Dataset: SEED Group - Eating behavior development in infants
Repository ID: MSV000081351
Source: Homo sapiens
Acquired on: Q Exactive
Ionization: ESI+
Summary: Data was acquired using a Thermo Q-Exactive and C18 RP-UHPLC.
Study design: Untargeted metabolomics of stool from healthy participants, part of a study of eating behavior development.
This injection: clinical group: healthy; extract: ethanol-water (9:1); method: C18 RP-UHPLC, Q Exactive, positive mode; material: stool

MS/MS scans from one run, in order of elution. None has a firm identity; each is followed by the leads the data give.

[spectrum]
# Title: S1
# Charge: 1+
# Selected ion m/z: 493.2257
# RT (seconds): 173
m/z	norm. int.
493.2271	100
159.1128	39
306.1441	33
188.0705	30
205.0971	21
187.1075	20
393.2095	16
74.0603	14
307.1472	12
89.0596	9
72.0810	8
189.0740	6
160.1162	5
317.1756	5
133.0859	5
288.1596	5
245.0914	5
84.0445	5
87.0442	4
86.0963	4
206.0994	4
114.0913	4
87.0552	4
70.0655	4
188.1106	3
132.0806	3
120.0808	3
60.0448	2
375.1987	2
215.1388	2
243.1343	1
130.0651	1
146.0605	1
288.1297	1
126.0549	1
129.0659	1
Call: Low-mass fragments fit 159.1128 C7H15N2O2+, 132.0806 C9H10N+, 120.0808 C8H10N+, 114.0913 C6H12NO+, 89.0596 C4H9O2+, 87.0552 C3H7N2O+, 87.0442 C4H7O2+, 86.0963 C5H12N+, 84.0445 C4H6NO+, 74.0603 C3H8NO+, 72.0810 C4H10N+, 70.0655 C4H8N+, 60.0448 C2H6NO+. Commonly read as 89.0596 (polyethylene glycol unit), though other structures fit.

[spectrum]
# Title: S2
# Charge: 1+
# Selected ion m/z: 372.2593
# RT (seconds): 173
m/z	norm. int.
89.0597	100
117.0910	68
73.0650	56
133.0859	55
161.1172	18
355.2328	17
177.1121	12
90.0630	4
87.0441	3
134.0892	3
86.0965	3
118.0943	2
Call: Likely CCOCCOCCOCCOCCOCCOCCOCCO (C16H34O8, [M+NH4]+). Likely class: Organooxygen compounds. (p = 0.73).
Ranked candidates for C16H34O8 [M+NH4]+: 0.73 CCOCCOCCOCCOCCOCCOCCOCCO; 0.27 something else
Peak formulas, by exact mass: 355.2328 C16H35O8+ (NH3 lost); 177.1121 C8H17O4+; 161.1172 C8H17O3+ (*CCOCCOCCOCC); 117.0910 C6H13O2+ (*CCOCCOCC); 89.0597 C4H9O2+; 73.0650 C4H9O+ (*CCOCC)

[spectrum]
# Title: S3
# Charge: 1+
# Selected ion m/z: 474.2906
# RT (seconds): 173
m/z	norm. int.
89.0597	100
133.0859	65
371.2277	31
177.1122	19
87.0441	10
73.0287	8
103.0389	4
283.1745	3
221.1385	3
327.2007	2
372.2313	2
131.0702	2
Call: C20H44NO11+; most likely C20H40O11 as [M+NH4]+. No structure assigned. (p = 0.86).
Ranked candidates for C20H40O11 [M+NH4]+: 0.07 O=C(O)CCCOCCOCCOCCOCCOCCOCCOCCOCCO (in silico); 0.06 COC(=O)CCOCCOCCOCCOCCOCCOCCOCCOCCO; 0.87 something else
Peak formulas, by exact mass: 371.2277 C16H35O9+; 177.1122 C8H17O4+; 103.0389 C4H7O3+; 89.0597 C4H9O2+; 87.0441 C4H7O2+; 73.0287 C3H5O2+

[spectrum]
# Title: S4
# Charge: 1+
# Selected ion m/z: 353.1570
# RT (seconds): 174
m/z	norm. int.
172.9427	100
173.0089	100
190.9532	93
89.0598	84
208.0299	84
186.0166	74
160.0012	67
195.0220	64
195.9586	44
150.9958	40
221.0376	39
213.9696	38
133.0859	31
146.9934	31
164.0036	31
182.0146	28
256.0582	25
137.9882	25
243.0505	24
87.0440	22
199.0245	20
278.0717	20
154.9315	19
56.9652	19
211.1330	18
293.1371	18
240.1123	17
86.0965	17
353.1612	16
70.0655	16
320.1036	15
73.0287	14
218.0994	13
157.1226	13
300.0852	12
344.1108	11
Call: Precursor loses C2H4O2 to 293.1371. Low-mass fragments fit 157.1226 C9H17O2+, 89.0598 C4H9O2+, 87.0440 C4H7O2+, 86.0965 C5H12N+, 73.0287 C3H5O2+, 70.0655 C4H8N+. Commonly read as 89.0598 (polyethylene glycol unit), 86.0965 (leucine or isoleucine immonium), 70.0655 (proline immonium), though other structures fit.

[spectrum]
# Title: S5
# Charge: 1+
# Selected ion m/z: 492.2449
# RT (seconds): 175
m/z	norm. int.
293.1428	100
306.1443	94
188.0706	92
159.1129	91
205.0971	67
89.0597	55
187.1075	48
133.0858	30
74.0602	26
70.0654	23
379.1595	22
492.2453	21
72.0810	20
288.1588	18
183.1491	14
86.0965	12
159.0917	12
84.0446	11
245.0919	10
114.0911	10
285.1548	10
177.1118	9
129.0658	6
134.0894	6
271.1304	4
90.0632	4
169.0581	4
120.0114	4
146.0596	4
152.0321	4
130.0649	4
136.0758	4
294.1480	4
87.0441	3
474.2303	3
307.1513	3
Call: C23H34N5O7+; most likely C23H33N5O7 as [M+H]+. No structure assigned. (p = 0.99).
Ranked candidates for C23H33N5O7 [M+H]+: 0.15 CC(C)C(NC(=O)C(N)CO)C(=O)NC(C(=O)NC(Cc1c[nH]c2ccccc12)C(=O)O)C(C)O (in silico); 0.85 something else
Peak formulas, by exact mass: 492.2453 C23H34N5O7+ precursor; 379.1595 C17H23N4O6+; 306.1443 C15H20N3O4+; 288.1588 C17H22NO3+; 285.1548 C12H21N4O4+; 245.0919 C13H13N2O3+; 205.0971 C11H13N2O2+; 188.0706 C11H10NO2+; 187.1075 C8H15N2O3+; 183.1491 C10H19N2O+; 177.1118 C8H17O4+; 159.1129 C7H15N2O2+; 159.0917 C10H11N2+; 146.0596 C9H8NO+; 129.0658 C5H9N2O2+; 114.0911 C6H12NO+; 89.0597 C4H9O2+; 86.0965 C5H12N+; 84.0446 C4H6NO+; 74.0602 C3H8NO+; 72.0810 C4H10N+; 70.0654 C4H8N+

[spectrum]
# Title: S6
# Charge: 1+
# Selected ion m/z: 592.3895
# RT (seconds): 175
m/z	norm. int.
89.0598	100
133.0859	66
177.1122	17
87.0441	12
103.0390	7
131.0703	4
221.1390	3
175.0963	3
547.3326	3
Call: C26H58NO13+; most likely C26H54O13 as [M+NH4]+. No structure assigned. Likely class: Organooxygen compounds. (p = 0.77).
Ranked candidates for C26H54O13 [M+NH4]+: 0.43 CCOCCOCCOCCOCCOCCOCCOCCOCCOCCOCCOCCOCCO; 0.05 OCCOCCOCCOCCOCCOCCCCOCCOCCOCCOCCOCCOCCO; 0.52 something else
Peak formulas, by exact mass: 177.1122 C8H17O4+; 131.0703 C6H11O3+; 103.0390 C4H7O3+; 89.0598 C4H9O2+; 87.0441 C4H7O2+

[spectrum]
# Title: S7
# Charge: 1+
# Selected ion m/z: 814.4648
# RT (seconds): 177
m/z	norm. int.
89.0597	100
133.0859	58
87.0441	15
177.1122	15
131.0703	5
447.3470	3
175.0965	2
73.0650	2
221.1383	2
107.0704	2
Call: C34H72NO20+; most likely C34H68O20 as [M+NH4]+. No structure assigned. (p = 0.74).
Ranked candidates for C34H68O20 [M+NH4]+: 0.15 OCCOCCOCCOCCOCCOCCOCCOCCOCCOCCOCCOCCOCCOCCOC1OC(CO)C(O)C(O)C1O (in silico); 0.85 something else
Peak formulas, by exact mass: 177.1122 C8H17O4+; 131.0703 C6H11O3+; 89.0597 C4H9O2+; 87.0441 C4H7O2+

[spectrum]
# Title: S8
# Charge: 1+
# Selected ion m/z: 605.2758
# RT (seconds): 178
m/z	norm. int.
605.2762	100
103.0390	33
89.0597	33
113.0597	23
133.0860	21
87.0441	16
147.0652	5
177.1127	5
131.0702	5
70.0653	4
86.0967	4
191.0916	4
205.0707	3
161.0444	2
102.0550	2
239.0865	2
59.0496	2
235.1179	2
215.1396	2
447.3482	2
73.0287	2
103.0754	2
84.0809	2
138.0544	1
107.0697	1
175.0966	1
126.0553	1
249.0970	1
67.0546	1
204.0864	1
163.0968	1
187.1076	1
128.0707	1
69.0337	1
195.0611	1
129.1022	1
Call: Candidate ion formulas, none certain: C23H45N2O16+ (score 0.80, explains 97%). If C23H45N2O16+: assigned ions: 235.1179 C10H19O6+, 215.1396 C10H19N2O3+, 205.0707 C8H13O6+, 191.0916 C8H15O5+, 177.1127 C8H17O4+, 161.0444 C6H9O5+, 147.0652 C6H11O4+, 131.0702 C6H11O3+, 113.0597 C6H9O2+, 103.0754 C5H11O2+, 103.0390 C4H7O3+, 102.0550 C4H8NO2+, 89.0597 C4H9O2+, 87.0441 C4H7O2+, 86.0967 C5H12N+, 84.0809 C5H10N+, 73.0287 C3H5O2+, 70.0653 C4H8N+, 59.0496 C3H7O+.
